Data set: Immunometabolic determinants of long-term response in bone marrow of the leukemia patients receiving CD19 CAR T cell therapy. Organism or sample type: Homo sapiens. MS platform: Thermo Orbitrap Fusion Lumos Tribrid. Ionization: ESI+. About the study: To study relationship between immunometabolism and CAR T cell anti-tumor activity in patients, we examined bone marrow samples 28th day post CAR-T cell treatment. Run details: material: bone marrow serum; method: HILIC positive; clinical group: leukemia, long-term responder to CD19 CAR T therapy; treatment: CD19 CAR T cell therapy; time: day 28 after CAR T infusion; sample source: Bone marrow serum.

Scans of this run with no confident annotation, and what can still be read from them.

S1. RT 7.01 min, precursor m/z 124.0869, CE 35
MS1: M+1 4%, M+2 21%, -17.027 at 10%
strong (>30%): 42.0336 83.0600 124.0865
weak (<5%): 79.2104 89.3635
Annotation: Ion formula C6H10N3+; adduct and structure open. Estimated probability 0.98.
Peaks: m/z 42.0336 C2H4N+ (loss of C4H6N2); m/z 83.0600 C4H7N2+ (loss of C2H3N); m/z 124.0865 C6H10N3+ precursor

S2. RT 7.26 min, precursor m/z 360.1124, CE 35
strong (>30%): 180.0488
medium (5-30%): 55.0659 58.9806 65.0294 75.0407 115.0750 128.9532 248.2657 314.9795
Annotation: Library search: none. No formula scored well. Losses from the precursor: C6H12O6 to 180.0488. By mass alone: 115.0750 C6H11O2+.

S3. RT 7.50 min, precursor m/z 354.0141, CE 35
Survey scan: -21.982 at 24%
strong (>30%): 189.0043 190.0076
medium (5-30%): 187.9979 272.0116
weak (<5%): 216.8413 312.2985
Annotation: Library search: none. No formula scored well.
